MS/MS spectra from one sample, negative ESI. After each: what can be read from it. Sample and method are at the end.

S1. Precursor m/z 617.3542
strong (>30%): 59.0138 [C2H3O2-] 617.3540 [C31H53O12- precursor]
medium (5-30%): 61.9883 71.0139 [C3H3O2-] 96.9600 101.0244 [C4H5O3-] 139.1129 [C9H15O-] 171.1026 [C9H15O3-] 181.1231 [C11H17O2-] 183.1026 [C10H15O3-] 209.1179
weak (<5%): 57.0344 [C3H5O-] 73.0295 [C3H5O2-] 85.0294 [C4H5O2-] 89.0244 [C3H5O3-] 112.9858 113.0244 [C5H5O3-] 116.9286 139.0398 [C7H7O3-] 225.1139 [C12H17O4-] 243.1229 585.1996
Result: Ion formula probably C31H53O12-. (p = 0.61). Energy setting: 27.5.

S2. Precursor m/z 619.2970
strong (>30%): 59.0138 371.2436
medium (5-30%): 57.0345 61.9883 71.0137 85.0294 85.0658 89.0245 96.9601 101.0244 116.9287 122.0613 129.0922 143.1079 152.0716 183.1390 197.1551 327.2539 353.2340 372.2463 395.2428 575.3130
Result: Ion formula probably C29H47O14-. Energy setting: 27.5.

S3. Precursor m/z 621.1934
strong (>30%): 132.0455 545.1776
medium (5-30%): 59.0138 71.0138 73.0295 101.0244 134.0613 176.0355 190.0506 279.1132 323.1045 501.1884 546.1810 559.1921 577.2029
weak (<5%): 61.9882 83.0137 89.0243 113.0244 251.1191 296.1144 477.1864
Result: Small ions: 132.0455 C8H6NO-, 101.0244 C4H5O3-, 73.0295 C3H5O2-, 71.0138 C3H3O2-, 59.0138 C2H3O2-. No formula scored well. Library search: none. Energy setting: 27.5.

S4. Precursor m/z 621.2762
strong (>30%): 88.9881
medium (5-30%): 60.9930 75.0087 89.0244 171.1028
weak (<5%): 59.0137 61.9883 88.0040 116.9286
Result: Small ions: 171.1028 C9H15O3-, 89.0244 C3H5O3-, 75.0087 C2H3O3-. No formula scored well. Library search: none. Energy setting: 27.5.

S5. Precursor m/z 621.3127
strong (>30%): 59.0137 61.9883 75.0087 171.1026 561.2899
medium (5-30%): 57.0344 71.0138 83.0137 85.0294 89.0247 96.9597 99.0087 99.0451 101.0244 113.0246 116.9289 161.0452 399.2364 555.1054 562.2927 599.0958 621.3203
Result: Small ions: 113.0246 C5H5O3-, 101.0244 C4H5O3-, 99.0451 C5H7O2-, 99.0087 C4H3O3-, 89.0247 C3H5O3-, 85.0294 C4H5O2-, 83.0137 C4H3O2-, 75.0087 C2H3O3-, 71.0138 C3H3O2-, 59.0137 C2H3O2-, 57.0344 C3H5O-. No formula scored well. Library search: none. Energy setting: 27.5.

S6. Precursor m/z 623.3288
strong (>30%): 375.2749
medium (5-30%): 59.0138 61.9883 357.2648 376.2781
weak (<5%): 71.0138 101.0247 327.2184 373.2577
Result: Ion formula probably C29H51O14-. Energy setting: 27.5.

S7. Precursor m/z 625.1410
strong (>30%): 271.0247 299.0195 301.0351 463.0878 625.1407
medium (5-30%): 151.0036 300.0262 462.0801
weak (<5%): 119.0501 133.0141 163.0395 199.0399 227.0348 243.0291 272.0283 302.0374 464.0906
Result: The ion is C27H29O17-. Energy setting: 27.5.

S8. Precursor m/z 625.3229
strong (>30%): 57.0345 [C3H5O-] 481.2805 523.2914 [C28H43O9-] 625.3218 [C32H49O12- precursor]
medium (5-30%): 59.0138 [C2H3O2-] 61.9883 71.0138 [C3H3O2-] 73.0296 [C3H5O2-] 83.0140 [C4H3O2-] 85.0297 [C4H5O2-] 99.0452 [C5H7O2-] 101.0245 [C4H5O3-] 113.0244 [C5H5O3-] 125.0243 [C6H5O3-] 482.2842 524.2943 563.3199
weak (<5%): 95.0138 96.9601 99.0091 [C4H3O3-] 319.2267 463.2692
Result: The ion is C32H49O12-. (p = 0.99). Energy setting: 27.5.

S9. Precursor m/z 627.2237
strong (>30%): 281.0820 [C17H13O4-] 293.0821 [C18H13O4-] 299.0924 311.0923 328.0952 [C18H16O6-•] 329.1028
medium (5-30%): 57.0345 [C3H5O-] 59.0138 [C2H3O2-] 61.9883 99.0452 [C5H7O2-] 101.0244 [C4H5O3-] 134.0374 [C8H6O2-•] 159.0450 [C10H7O2-] 201.0554 [C12H9O3-] 265.0511 [C16H9O4-] 266.0584 [C16H10O4-•] 267.0654 278.0585 [C17H10O4-•] 280.0741 296.0690 [C17H12O5-•] 327.0868 597.2131 [C35H33O9- loss of CH2O]
Result: Ion formula probably C36H35O10-. (p = 0.85). Energy setting: 27.5.
Possible structures for C35H34O8 [M+HCOO]- (probability): 21% Epicalyxin K, COc1cc(O)c(C2CC(CCc3ccc(O)cc3)OC(c3ccc(O)cc3)C2)c2c1C(=O)CC(c1ccc(O)cc1)O2; 79% other

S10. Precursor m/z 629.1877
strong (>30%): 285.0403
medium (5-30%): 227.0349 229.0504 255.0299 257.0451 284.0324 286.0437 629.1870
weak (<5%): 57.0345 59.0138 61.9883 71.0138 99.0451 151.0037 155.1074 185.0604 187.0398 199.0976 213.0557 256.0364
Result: C31H33O14-; most likely C31H34O14 as [M-H]-. No structure assigned. Energy setting: 27.5.

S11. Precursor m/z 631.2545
strong (>30%): 134.0374 [C8H6O2-•] 149.0607 [C9H9O2-] 165.0556 [C9H9O3-] 315.1237
medium (5-30%): 106.0425 121.0295 [C7H5O2-] 122.0374 123.0452 [C7H7O2-] 164.0479
weak (<5%): 61.9884 79.0553 81.0345 108.0217 147.0452 148.0166 150.0320 150.0642 163.0402 166.0589 297.1131 316.1270 631.2540 [C36H39O10- precursor]
Result: Ion formula probably C36H39O10-. (p = 0.59). Energy setting: 27.5.

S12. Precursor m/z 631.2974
strong (>30%): 59.0138 [C2H3O2-] 139.1129 [C9H15O-] 183.1025 [C10H15O3-] 243.1236 387.1660 [C18H27O9-] 631.2962 [C30H47O14- precursor]
medium (5-30%): 61.9883 71.0138 [C3H3O2-] 73.0294 [C3H5O2-] 83.0139 [C4H3O2-] 89.0245 [C3H5O3-] 96.9601 101.0244 [C4H5O3-] 113.0245 [C5H5O3-] 119.0348 [C4H7O4-] 181.1234 [C11H17O2-] 225.1131 [C12H17O4-] 327.1448
weak (<5%): 68.9958 85.0296 [C4H5O2-] 244.1270 469.2407
Result: The ion is C30H47O14-. (p = 0.96). Energy setting: 27.5.

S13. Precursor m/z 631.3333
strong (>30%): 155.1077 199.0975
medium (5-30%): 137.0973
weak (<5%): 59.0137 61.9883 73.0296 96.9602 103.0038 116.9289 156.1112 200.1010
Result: Small ions: 155.1077 C9H15O2-, 137.0973 C9H13O-. No formula scored well. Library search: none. Energy setting: 27.5.

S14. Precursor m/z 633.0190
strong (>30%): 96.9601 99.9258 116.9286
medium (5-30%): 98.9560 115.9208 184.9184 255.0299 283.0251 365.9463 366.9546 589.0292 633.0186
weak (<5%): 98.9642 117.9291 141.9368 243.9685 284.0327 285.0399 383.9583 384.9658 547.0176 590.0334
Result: Likely inorganic or metal-containing ion. (p = 0.80). Energy setting: 27.5.

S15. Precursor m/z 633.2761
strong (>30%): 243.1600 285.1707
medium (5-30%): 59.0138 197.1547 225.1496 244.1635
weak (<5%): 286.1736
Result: Small ions: 59.0138 C2H3O2-. No formula scored well. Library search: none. Energy setting: 27.5.

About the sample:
Source given for the study: Sedum alfredii
Instrument: Q Exactive
Dataset: Reference metabolome of Sedum alfredii, several tissues, redundant spectra removed
